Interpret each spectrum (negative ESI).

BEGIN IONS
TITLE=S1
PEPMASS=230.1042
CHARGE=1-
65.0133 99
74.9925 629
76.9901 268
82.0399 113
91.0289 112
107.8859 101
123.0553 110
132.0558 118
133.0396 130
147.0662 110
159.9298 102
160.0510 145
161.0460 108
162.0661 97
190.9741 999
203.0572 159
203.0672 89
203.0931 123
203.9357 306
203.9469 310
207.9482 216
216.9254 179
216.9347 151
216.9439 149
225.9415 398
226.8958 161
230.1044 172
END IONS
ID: Losses from the precursor: HCN to 203.0931. Low-mass fragments fit 161.0460 C6H9O5-. No confident formula. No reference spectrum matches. RT = 1344 s Energy setting: 35.

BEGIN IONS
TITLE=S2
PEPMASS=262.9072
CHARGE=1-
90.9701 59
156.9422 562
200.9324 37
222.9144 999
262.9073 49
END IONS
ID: Reads as inorganic or metal-containing ion. RT = 1471 s Energy setting: 35.

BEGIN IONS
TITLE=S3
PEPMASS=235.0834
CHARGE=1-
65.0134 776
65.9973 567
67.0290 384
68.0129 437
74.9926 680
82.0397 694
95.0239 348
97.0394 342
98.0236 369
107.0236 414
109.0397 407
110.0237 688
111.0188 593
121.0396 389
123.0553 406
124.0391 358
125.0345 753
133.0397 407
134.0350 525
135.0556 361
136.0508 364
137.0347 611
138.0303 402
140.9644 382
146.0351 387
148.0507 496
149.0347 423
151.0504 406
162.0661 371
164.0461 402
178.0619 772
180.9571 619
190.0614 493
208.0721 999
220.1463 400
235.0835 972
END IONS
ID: Ion formula C10H11N4O3-; adduct and structure open. This scan alone may not settle the call. RT = 1493 s Energy setting: 35.

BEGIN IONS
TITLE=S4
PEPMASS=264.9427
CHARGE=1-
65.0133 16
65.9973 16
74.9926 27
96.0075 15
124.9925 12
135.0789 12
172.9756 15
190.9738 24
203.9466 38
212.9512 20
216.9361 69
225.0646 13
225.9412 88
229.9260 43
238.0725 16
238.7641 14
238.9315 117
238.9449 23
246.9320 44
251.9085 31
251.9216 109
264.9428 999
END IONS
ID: Reads as inorganic or metal-containing ion. RT = 1414 s Energy setting: 35.

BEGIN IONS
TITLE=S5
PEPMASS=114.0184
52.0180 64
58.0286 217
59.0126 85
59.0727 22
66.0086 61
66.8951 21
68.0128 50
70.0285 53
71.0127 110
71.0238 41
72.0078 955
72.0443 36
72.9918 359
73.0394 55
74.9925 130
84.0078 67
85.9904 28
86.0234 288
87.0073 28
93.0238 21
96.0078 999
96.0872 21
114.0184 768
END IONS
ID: Losses from the precursor: H2O to 96.0078, CO to 86.0234, C2H2O to 72.0078, HNCO to 71.0127. No confident formula. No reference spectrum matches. RT = 1458 s Energy setting: 35.

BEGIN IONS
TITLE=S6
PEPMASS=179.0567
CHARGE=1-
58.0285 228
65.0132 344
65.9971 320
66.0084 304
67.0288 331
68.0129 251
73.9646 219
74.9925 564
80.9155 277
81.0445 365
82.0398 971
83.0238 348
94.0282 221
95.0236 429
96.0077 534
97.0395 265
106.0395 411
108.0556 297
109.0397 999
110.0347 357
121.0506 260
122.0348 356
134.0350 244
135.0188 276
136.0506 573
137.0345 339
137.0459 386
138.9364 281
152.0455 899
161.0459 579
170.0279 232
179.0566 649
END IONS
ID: Losses from the precursor: H2O to 161.0459, HCN to 152.0455, C2H2O to 137.0459, HNCO to 136.0506. Low-mass fragments fit 161.0459 C6H9O5-. Often a marker: 161.0459 (hexose fragment); isomers are possible. No confident formula. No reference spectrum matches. RT = 1345 s Energy setting: 35.

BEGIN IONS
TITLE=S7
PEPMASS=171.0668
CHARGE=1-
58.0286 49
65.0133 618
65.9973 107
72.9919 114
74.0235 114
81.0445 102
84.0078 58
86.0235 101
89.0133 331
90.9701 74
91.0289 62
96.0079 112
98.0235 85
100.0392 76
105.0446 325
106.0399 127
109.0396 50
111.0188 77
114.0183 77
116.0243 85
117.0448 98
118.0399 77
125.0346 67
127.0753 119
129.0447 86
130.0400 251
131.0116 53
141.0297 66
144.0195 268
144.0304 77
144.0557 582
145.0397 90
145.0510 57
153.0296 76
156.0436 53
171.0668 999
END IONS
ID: Tentative composition C9H7N4-. This spectrum alone may not be enough to confirm it. RT = 1455 s Energy setting: 35.

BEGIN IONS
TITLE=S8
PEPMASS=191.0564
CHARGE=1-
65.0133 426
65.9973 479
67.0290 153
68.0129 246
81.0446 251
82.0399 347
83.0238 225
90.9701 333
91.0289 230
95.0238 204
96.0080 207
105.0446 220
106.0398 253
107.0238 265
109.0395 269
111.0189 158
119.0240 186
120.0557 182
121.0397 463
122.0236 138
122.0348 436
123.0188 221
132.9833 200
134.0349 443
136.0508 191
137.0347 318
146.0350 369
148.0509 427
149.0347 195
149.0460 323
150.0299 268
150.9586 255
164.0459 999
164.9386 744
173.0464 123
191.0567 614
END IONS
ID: Tentative composition C8H7N4O2-. This ion alone may not settle the call. RT = 1438 s Energy setting: 35.

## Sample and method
Acquired on: Q Exactive
Time: 12 hours
Method: HILIC negative mode DDA
Dose: 90 nM
Setting: Puget Sound seawater, 8 m depth, summer
Latitude and longitude as deposited: 48.15 N, 123.01 W
Material: marine particulate matter on filter
Treatment: 13C7,15N-labelled homarine
Data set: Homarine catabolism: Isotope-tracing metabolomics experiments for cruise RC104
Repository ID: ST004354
